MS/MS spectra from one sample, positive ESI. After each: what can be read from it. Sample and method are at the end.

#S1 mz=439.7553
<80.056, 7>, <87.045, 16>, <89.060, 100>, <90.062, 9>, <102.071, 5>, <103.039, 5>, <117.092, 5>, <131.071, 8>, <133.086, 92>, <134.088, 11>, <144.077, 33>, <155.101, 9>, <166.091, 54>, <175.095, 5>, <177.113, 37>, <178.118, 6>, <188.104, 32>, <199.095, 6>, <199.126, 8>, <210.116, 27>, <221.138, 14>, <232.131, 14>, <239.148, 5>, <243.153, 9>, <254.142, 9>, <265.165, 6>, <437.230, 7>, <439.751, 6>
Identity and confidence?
Small ions: 117.092 C6H13O2+, 103.039 C4H7O3+, 89.060 C4H9O2+. Eluted at 3.5 min.

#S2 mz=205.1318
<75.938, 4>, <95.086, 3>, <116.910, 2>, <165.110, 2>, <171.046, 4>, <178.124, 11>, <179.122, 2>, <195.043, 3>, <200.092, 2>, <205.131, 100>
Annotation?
Composition C10H18N2NaO+; not identified further. A better scan would help confirm this. Eluted at 3.5 min.

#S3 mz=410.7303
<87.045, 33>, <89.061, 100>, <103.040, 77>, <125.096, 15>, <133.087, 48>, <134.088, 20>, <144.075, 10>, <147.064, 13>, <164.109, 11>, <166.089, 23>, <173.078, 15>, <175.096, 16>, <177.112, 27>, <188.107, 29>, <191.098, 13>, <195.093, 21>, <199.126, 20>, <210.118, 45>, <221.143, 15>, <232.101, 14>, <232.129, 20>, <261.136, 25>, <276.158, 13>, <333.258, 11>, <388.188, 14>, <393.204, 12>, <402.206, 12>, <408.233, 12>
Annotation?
Small ions: 87.045 C4H7O2+. Eluted at 3.4 min.

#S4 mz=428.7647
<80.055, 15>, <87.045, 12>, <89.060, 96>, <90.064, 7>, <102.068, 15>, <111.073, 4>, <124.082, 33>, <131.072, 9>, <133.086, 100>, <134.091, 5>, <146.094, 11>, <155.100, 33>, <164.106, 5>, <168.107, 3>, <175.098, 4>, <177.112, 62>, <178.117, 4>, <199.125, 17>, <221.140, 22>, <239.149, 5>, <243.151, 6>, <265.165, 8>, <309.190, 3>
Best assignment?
Small ions: 89.060 C4H9O2+. Eluted at 3.5 min.

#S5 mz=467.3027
<80.054, 7>, <87.044, 7> "C4H7O2+", <89.060, 95>, <133.086, 100>, <144.077, 19>, <166.091, 11>, <177.113, 47>, <178.117, 7>, <188.106, 23>, <195.129, 6>, <210.118, 27>, <218.099, 6>, <221.137, 16>, <232.130, 26>, <243.155, 13>, <254.143, 16>, <276.162, 6>, <428.265, 6>, <439.254, 7>, <450.280, 23>, <450.777, 11>, <458.786, 19>, <459.289, 19>, <461.267, 34>, <461.775, 12>, <462.269, 6>, <465.253, 15>, <465.752, 14>
Identity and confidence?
Best ion formula, uncertain: C26H43O7+. A better scan would help confirm this. Eluted at 3.5 min.

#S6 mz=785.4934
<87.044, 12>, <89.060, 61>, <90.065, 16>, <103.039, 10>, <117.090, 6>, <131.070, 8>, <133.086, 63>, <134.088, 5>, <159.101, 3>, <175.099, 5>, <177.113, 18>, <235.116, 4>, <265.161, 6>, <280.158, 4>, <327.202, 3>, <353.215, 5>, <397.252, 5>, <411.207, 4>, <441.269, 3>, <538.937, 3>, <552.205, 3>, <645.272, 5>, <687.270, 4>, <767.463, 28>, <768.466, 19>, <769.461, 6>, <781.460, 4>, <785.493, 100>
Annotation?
[M+NH4]+ of C34H70O18, probably HO-PEG17-OH, OCCOCCOCCOCCOCCOCCOCCOCCOCCOCCOCCOCCOCCOCCOCCOCCOCCO. The selected precursor is its M+1 isotope peak. Eluted at 3.4 min.

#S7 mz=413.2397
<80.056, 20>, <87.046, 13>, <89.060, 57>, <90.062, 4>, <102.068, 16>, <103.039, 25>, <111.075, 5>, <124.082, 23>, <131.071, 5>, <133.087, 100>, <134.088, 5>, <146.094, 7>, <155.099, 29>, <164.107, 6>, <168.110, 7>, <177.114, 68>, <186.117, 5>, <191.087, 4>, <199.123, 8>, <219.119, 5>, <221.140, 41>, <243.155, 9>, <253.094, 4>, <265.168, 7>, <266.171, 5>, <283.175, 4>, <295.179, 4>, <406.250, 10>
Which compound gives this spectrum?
Probably not a sample metabolite as such: magnesium adduct ion, MgC15H39N3O6S+. Eluted at 3.5 min.

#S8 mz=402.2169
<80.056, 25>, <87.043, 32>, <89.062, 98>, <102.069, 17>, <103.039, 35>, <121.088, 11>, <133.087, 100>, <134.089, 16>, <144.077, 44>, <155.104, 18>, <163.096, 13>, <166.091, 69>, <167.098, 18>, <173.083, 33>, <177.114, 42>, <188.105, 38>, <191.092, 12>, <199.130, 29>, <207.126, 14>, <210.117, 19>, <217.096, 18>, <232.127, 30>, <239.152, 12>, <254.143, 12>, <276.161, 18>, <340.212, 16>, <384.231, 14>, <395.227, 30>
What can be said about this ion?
Probably not a sample metabolite as such: magnesium adduct ion, MgC12H34N4O9+. Eluted at 3.4 min.

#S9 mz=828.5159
<87.044, 8> "C4H7O2+", <89.061, 35>, <90.069, 2>, <133.086, 38>, <134.091, 3>, <177.112, 12>, <180.101, 2> "C10H14NO2+", <265.168, 4> "C15H23NO3+•", <277.182, 2>, <283.167, 3> "C19H23O2+", <301.113, 2> "C10H21O10+", <301.165, 2> "C15H25O6+", <441.271, 3>, <477.130, 2>, <485.309, 2>, <515.055, 2>, <548.200, 2>, <554.824, 2>, <573.355, 2>, <617.373, 2>, <646.658, 2>, <747.023, 2>, <773.324, 2>, <811.491, 17> "C36H75O19+", <812.491, 9>, <813.496, 3>, <826.479, 2>, <828.520, 100> "C36H78NO19+ precursor"
Identity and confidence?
[M+NH4]+ of C36H74O19; best candidate, uncertain: OCCOCCOCCOCCOCCOCCOCCOCCOCCOCCOCCOCCOCCOCCOCCOCCOCCOCCO. Class: Organooxygen compounds. Eluted at 3.4 min.
Candidates for C36H74O19 [M+NH4]+, with the chance of each: OCCOCCOCCOCCOCCOCCOCCOCCOCCOCCOCCOCCOCCOCCOCCOCCOCCOCCO (0.61); not listed (0.39)

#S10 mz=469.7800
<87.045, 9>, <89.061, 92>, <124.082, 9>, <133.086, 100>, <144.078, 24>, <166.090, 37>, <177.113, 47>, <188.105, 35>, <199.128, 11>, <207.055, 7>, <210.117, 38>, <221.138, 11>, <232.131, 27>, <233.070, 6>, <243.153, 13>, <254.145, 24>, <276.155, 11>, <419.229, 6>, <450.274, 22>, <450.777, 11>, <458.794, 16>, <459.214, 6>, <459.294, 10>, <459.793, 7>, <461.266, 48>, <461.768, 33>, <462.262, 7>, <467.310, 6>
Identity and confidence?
Small ions: 87.045 C4H7O2+. Eluted at 3.5 min.

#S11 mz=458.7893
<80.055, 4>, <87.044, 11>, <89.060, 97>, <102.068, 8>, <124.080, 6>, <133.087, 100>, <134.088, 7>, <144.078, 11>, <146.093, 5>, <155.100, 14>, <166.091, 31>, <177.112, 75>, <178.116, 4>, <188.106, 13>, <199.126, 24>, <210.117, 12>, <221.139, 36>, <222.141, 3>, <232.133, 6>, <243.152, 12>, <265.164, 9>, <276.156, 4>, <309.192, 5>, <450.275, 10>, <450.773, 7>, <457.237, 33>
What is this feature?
Small ions: 89.060 C4H9O2+, 87.044 C4H7O2+. Eluted at 3.5 min.

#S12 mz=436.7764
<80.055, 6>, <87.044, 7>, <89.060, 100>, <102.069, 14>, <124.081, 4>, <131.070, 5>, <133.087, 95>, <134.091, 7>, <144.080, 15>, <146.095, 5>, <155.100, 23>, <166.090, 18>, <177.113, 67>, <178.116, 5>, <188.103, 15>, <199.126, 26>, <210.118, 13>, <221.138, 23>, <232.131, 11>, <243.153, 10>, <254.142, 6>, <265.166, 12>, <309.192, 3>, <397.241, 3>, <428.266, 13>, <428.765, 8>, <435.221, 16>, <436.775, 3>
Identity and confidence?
Small ions: 144.080 C10H10N+, 89.060 C4H9O2+, 87.044 C4H7O2+. Eluted at 3.5 min.

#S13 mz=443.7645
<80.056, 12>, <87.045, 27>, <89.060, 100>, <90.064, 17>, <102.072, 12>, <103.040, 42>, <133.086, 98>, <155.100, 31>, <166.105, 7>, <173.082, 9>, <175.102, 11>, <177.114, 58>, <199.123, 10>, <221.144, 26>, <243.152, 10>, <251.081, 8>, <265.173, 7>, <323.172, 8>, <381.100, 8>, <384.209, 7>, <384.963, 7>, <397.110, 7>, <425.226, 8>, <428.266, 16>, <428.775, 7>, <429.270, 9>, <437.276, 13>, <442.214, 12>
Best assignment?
Small ions: 89.060 C4H9O2+, 87.045 C4H7O2+. Eluted at 3.5 min.

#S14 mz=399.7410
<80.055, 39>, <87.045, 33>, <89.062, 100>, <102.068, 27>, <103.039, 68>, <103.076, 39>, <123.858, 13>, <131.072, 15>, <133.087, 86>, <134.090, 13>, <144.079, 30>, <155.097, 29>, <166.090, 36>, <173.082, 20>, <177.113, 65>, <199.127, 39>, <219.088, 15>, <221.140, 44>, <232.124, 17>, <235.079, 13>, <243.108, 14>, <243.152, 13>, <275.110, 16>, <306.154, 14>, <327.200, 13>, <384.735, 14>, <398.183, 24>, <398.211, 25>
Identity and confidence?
Small ions: 103.076 C5H11O2+, 103.039 C4H7O3+. Eluted at 3.4 min.

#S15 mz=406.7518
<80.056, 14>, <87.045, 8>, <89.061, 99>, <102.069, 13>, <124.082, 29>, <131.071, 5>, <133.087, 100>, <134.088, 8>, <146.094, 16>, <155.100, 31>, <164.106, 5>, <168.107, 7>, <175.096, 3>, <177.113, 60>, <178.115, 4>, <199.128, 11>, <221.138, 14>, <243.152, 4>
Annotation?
Small ions: 87.045 C4H7O2+. Eluted at 3.4 min.

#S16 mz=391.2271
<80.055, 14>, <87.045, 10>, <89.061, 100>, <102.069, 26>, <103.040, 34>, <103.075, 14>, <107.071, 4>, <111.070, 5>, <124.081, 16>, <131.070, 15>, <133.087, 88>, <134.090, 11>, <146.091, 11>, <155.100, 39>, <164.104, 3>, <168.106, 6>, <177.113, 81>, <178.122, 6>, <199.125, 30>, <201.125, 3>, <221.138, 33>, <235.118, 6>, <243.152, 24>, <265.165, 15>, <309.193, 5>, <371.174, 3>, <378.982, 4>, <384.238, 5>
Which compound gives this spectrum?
Probably not a sample metabolite as such: magnesium adduct ion, MgC14H36N2O7Na+. Eluted at 3.4 min.

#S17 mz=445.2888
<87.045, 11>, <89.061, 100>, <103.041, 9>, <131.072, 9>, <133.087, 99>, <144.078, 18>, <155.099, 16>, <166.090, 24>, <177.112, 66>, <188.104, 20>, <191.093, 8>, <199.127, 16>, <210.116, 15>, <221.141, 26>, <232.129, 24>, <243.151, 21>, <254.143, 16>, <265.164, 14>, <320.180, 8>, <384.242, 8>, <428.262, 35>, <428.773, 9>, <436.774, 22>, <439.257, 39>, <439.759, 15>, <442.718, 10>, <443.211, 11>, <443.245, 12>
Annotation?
Neutral losses: NH3 to 428.262. Eluted at 3.5 min.

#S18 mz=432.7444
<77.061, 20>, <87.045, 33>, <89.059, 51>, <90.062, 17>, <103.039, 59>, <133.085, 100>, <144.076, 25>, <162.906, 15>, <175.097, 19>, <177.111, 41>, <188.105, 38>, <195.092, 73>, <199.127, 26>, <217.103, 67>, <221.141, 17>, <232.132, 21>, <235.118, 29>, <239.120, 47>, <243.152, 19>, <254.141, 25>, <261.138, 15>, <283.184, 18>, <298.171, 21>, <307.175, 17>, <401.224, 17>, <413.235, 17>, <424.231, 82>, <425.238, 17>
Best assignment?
Small ions: 144.076 C5H10N3O2+, 103.039 C4H7O3+, 89.059 C4H9O2+. Eluted at 3.5 min.

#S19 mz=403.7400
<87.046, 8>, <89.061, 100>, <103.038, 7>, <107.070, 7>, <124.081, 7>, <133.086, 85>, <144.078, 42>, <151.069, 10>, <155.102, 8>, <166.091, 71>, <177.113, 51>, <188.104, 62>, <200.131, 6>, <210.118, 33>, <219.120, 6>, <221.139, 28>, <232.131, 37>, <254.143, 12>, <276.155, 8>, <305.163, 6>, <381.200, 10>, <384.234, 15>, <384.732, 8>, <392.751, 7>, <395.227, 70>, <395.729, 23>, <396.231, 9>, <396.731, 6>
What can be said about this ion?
Small ions: 107.070 C4H11O3+, 103.038 C4H7O3+. Eluted at 3.4 min.

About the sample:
Organism: Homo sapiens
MS platform: maXis impact HD
Run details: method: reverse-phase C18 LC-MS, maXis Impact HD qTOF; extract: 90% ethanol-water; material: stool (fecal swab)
Project: American Gut Phase 1 - Metabolomics
